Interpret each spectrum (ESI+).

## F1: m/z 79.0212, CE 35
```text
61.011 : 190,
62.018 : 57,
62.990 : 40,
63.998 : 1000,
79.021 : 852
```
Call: Best structure, with high confidence: Dimethyl sulfoxide, C[S+](C)[O-] (C2H6OS, [M+H]+). Confidence 0.90. It comes off at 1.3 min.
Assigned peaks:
  79.021 C2H7OS+ precursor
  62.990 CH3OS+ (loss of CH4)
  61.011 C2H5S+ (loss of H2O)
Possible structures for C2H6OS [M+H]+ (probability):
  Dimethyl sulfoxide, C[S+](C)[O-]: 0.90
  not listed: 0.10

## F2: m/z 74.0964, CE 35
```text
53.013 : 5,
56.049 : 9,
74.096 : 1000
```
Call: Tentative composition C4H12N+. This scan alone may not settle the call. It comes off at 1.3 min.

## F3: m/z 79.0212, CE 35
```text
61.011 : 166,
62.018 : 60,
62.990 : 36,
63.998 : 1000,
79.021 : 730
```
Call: Best structure, with high confidence: Dimethyl sulfoxide, C[S+](C)[O-] (C2H6OS, [M+H]+). Confidence 0.90. It comes off at 1.4 min.
Assigned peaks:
  79.021 C2H7OS+ precursor
  61.011 C2H5S+ (loss of H2O)
Possible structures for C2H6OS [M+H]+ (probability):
  Dimethyl sulfoxide, C[S+](C)[O-]: 0.90
  not listed: 0.10

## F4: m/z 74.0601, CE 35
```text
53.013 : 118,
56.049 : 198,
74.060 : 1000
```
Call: C3H8NO+; most likely C3H7NO as [M+H]+. No structure assigned. Confidence 0.98. The spectrum may be mixed. It comes off at 1.4 min.
Assigned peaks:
  74.060 C3H8NO+ precursor
  56.049 C3H6N+ (loss of H2O)
Possible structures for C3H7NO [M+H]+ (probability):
  N-Methylacetamide, CNC(C)=O: 0.27
  Dimethylformamide, CN(C)C=O: 0.11
  Propanamide, CCC(N)=O: 0.05
  Oxazolidine, C1COCN1: 0.04
  Acetone oxime, CC(C)=NO: 0.03
  not listed: 0.50

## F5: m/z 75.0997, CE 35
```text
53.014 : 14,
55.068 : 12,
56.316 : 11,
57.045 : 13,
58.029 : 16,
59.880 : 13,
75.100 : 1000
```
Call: Tentative composition C4H12N+. What was isolated is the M+1 isotope of that ion. It comes off at 1.4 min.

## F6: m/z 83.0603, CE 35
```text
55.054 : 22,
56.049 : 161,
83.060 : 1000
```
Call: Composition C4H7N2+; not identified further. Likely class: Azoles. Possibly formed in the source. Confidence 1.00. It comes off at 1.4 min.
Assigned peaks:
  83.060 C4H7N2+ precursor
  56.049 C3H6N+ (loss of HCN)

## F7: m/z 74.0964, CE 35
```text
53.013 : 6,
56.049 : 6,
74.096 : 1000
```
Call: Composition C4H12N+; not identified further. Possibly formed in the source. It comes off at 1.4 min.

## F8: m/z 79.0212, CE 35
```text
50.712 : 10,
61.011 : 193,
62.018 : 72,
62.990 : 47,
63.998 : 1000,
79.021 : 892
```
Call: Best structure, with high confidence: Dimethyl sulfoxide, C[S+](C)[O-] (C2H6OS, [M+H]+). Confidence 0.90. It comes off at 1.4 min.
Assigned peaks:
  79.021 C2H7OS+ precursor
  62.990 CH3OS+ (loss of CH4)
  61.011 C2H5S+ (loss of H2O)
Possible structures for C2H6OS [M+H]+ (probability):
  Dimethyl sulfoxide, C[S+](C)[O-]: 0.90
  not listed: 0.10

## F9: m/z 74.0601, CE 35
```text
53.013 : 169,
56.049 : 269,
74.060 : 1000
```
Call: C3H8NO+; most likely C3H7NO as [M+H]+. No structure assigned. Confidence 0.98. The spectrum may be mixed. It comes off at 1.4 min.
Assigned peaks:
  74.060 C3H8NO+ precursor
  56.049 C3H6N+ (loss of H2O)
Possible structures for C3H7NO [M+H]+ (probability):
  N-Methylacetamide, CNC(C)=O: 0.27
  Dimethylformamide, CN(C)C=O: 0.11
  Propanamide, CCC(N)=O: 0.05
  Oxazolidine, C1COCN1: 0.04
  Acetone oxime, CC(C)=NO: 0.03
  not listed: 0.50

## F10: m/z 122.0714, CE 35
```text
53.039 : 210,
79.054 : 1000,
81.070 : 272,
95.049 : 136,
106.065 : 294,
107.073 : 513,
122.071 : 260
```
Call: C6H8N3+; most likely C6H7N3 as [M+H]+. No structure assigned. The spectrum may be mixed. It comes off at 1.4 min.

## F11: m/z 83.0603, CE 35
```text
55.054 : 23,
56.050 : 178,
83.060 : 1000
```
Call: C4H7N2+; most likely C4H6N2 as [M+H]+. No structure assigned. Likely class: Azoles. This scan alone may not settle the call. Confidence 0.90. It comes off at 1.4 min.
Assigned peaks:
  83.060 C4H7N2+ precursor
  56.050 C3H6N+ (loss of HCN)
Possible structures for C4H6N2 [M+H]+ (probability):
  Fomepizole, Cc1cn[nH]c1: 0.47
  4-methylimidazole, Cc1cnc[nH]1: 0.05
  N-methylpyrazole, Cn1cccn1: 0.03
  not listed: 0.45

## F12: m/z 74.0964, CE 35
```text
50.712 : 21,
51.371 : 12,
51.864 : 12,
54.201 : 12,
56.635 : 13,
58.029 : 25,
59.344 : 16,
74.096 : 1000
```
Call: Composition C4H12N+; not identified further. This scan alone may not settle the call. It comes off at 1.5 min.

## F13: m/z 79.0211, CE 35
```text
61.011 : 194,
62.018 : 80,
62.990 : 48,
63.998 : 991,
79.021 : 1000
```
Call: Best structure, with high confidence: Dimethyl sulfoxide, C[S+](C)[O-] (C2H6OS, [M+H]+). Confidence 0.90. It comes off at 1.5 min.
Assigned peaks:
  79.021 C2H7OS+ precursor
  62.990 CH3OS+ (loss of CH4)
  61.011 C2H5S+ (loss of H2O)
Possible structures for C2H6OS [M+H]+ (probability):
  Dimethyl sulfoxide, C[S+](C)[O-]: 0.90
  not listed: 0.10

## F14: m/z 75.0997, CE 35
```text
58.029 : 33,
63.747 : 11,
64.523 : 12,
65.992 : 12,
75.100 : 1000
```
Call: Tentative composition C4H12N+. What was isolated is the M+1 isotope of that ion. It comes off at 1.6 min.

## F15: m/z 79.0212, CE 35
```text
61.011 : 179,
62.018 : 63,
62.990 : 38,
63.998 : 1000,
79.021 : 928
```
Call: Best structure, with high confidence: Dimethyl sulfoxide, C[S+](C)[O-] (C2H6OS, [M+H]+). Confidence 0.90. It comes off at 1.6 min.
Assigned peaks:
  79.021 C2H7OS+ precursor
  61.011 C2H5S+ (loss of H2O)
Possible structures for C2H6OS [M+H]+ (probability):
  Dimethyl sulfoxide, C[S+](C)[O-]: 0.90
  not listed: 0.10

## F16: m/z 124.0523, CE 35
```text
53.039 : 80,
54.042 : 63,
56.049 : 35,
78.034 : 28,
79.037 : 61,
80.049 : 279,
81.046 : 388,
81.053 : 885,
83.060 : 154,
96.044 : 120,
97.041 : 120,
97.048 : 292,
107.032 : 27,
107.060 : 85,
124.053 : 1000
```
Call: Mass differences fit HNCO to 81.046. By mass alone: 96.044 C5H6NO+, 80.049 C5H6N+, 53.039 C4H5+. The spectrum may be mixed. It comes off at 1.6 min.

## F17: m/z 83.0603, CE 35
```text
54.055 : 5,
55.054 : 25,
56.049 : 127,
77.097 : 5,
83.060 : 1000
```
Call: C4H7N2+; most likely C4H6N2 as [M+H]+. No structure assigned. Confidence 0.80. It comes off at 1.6 min.
Assigned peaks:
  83.060 C4H7N2+ precursor
  56.049 C3H6N+ (loss of HCN)
Possible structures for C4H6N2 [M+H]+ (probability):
  Fomepizole, Cc1cn[nH]c1: 0.17
  1-Methylimidazole, Cn1ccnc1: 0.09
  2-Methylimidazole, Cc1ncc[nH]1: 0.07
  not listed: 0.67

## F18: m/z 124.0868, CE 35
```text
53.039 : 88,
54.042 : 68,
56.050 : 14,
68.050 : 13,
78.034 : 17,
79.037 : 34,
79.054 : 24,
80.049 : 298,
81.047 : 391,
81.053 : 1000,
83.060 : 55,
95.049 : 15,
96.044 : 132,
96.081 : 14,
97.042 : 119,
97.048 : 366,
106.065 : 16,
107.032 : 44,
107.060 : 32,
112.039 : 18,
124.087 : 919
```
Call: C6H10N3+; most likely C6H9N3 as [M+H]+. No structure assigned. It comes off at 1.7 min.

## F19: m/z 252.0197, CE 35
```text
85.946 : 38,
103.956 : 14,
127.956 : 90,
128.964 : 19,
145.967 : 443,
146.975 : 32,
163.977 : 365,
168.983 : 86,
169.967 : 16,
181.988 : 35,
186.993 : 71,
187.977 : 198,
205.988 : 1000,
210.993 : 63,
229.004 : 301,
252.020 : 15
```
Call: Likely inorganic or metal-containing ion. Confidence 0.80. It comes off at 1.7 min.

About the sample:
Organism: Homo sapiens
Mass spectrometer: Thermo Orbitrap Fusion Lumos Tribrid
Clinical group: leukemia
Material: pre-infusion CD19 CAR-T cells
Method: HILIC positive mode
Sample: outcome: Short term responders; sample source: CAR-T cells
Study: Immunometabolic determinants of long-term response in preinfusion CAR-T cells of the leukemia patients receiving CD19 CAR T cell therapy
